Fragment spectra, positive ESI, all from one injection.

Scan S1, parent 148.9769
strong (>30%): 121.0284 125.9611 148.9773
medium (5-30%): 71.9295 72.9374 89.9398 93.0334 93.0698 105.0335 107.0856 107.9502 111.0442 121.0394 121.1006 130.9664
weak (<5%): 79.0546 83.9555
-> Probably not a sample metabolite as such: iron adduct ion, FeC2H7NO3+. It comes off at 8.5 min.

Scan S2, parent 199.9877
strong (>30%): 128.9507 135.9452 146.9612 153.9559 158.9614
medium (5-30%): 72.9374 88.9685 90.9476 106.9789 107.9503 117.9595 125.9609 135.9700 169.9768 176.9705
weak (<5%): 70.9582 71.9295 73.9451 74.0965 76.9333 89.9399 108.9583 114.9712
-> Likely inorganic or metal-containing ion. It comes off at 8.5 min.

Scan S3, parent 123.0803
strong (>30%): 79.0180 [C5H3O+ (C3H8 lost)] 88.0232
medium (5-30%): 70.0129 123.0804 [C8H11O+ (precursor)]
weak (<5%): 100.0243
-> Ion C8H11O+, likely [M+H]+ of C8H10O; structure open. It comes off at 8.5 min.
Structure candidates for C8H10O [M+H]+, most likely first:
  4-Methylbenzyl alcohol, Cc1ccc(CO)cc1, p=26%
  none of these, p=74%

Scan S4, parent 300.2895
strong (>30%): 282.2789 [C18H36NO+ (H2O lost)] 300.2902 [C18H38NO2+ (precursor)]
medium (5-30%): 86.0601 [C4H8NO+] 100.0754 [C5H10NO+] 104.0249 178.7888 209.7971 215.9008 219.8267
weak (<5%): 81.9218 86.8982 287.3308
-> A weak lead: SPB 18:1;O2, C18H37NO2, [M+H]+. It comes off at 8.5 min.

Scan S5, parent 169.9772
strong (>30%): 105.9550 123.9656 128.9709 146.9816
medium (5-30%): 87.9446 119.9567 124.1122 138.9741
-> Likely inorganic or metal-containing ion. It comes off at 8.5 min.

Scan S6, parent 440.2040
strong (>30%): 440.2036 [C23H31NNaO6+ (precursor)]
medium (5-30%): 354.1666 [C19H25NNaO4+ (C4H6O2 lost)] 398.1577 [C20H25NNaO6+ (C3H6 lost)]
weak (<5%): 121.9882 250.9115 287.2534 305.7960 313.2279 414.3560
-> Best ion formula, uncertain: C23H31NNaO6+. It comes off at 8.6 min.
Structure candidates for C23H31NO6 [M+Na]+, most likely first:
  COc1cccc(C2C(C(=O)OC(C)C)=C(C)NC(C)=C2C(=O)OC(C)C)c1OC, p=9%
  COc1ccc(C2C(C(=O)OC(C)C)=C(C)NC(C)=C2C(=O)OC(C)C)cc1OC, p=4%
  CCOc1cc(C2C(C(=O)OC(C)C)=C(C)NC(C)=C2C(=O)OC(C)C)ccc1O, p=3%
  none of these, p=84%

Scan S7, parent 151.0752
strong (>30%): 91.0542 [C7H7+ (C2H4O2 lost)] 121.0647 [C8H9O+ (CH2O lost)] 151.0754
medium (5-30%): 87.0041 88.0043 95.0491 [C6H7O+ (C3H4O lost)] 97.0096 100.0243 105.0032 113.9638 118.0349 123.0440 [C7H7O2+ (C2H4 lost)] 128.0191 139.0754 146.0296
weak (<5%): 77.9988 78.0465 82.0139 95.0855 106.0411 109.1012 115.9636 118.9429 123.0136 131.9741 133.9748 149.0711
-> Best ion formula, uncertain: C9H11O2+. The call may need more than this one scan. It comes off at 8.6 min.
Structure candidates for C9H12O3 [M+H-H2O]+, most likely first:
  2,4-Dimethoxybenzyl alcohol, COc1ccc(CO)c(OC)c1, p=15%
  none of these, p=85%

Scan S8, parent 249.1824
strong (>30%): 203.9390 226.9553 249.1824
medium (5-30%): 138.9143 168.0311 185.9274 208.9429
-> Likely inorganic or metal-containing ion. It comes off at 8.6 min.

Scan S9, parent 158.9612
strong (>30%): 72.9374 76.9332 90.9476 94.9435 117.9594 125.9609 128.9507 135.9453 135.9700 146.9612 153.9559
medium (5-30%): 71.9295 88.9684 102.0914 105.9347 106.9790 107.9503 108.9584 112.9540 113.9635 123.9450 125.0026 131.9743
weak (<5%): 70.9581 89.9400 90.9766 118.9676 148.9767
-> Likely inorganic or metal-containing ion. It comes off at 8.6 min.

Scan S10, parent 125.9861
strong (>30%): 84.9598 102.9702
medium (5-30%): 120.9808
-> Probably not a sample metabolite as such: calcium adduct ion, CaC3H4NO2+. It comes off at 8.7 min.

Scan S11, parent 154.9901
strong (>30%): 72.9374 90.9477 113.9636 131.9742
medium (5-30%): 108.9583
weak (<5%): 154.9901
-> Likely inorganic or metal-containing ion. It comes off at 8.7 min.

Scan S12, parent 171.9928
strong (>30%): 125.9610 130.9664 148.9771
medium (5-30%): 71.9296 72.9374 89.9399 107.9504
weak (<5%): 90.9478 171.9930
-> Likely inorganic or metal-containing ion. It comes off at 8.7 min.

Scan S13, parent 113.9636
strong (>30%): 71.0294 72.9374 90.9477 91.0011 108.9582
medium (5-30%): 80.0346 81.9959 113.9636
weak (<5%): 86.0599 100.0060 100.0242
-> Probably not a sample metabolite as such: iron adduct ion, FeC2H4NO+. It comes off at 8.8 min.

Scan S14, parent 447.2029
strong (>30%): 121.0647 [C8H9O+]
medium (5-30%): 91.0542 [C7H7+] 93.0699 [C7H9+] 109.0648 [C7H9O+] 402.1808 [C24H24N3O3+ (CH3NO lost)]
weak (<5%): 254.1292 [C15H16N3O+ (C10H11NO3 lost)] 256.1078 282.1232 374.1889
-> Tentatively COc1ccccc1CNC(=O)C(C)N1C(=O)N2CCc3c([nH]c4ccccc34)C2(C)C1=O or a related isomer (C25H26N4O4, [M+H]+). Likely class: Carboxylic acids and derivatives. It comes off at 8.8 min.
Structure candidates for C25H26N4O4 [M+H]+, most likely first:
  COc1ccccc1CNC(=O)C(C)N1C(=O)N2CCc3c([nH]c4ccccc34)C2(C)C1=O, p=63%
  none of these, p=37%

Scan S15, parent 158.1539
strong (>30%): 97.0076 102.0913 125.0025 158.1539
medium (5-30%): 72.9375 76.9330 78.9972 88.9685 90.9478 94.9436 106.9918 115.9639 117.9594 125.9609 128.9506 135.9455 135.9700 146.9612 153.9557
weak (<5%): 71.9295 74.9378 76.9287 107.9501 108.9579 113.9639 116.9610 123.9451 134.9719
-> Best ion formula, uncertain: C9H20NO+. Some main peaks are unassigned, so the spectrum may be mixed. It comes off at 8.8 min.

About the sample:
Mass spectrometer: Q Exactive
Study design: A mixture of natural products from the NIH collection was analysed by LC-MS on a Q Exactive.
Preparation in this study: Natural products mixture analysed on a Q Exactive with a 10 cm C18 column.
Sample: material: NIH natural products mixture; method: Q Exactive, C18 column 10 cm
Project: NIH NP mixture UV
Keywords: NIH Natural products
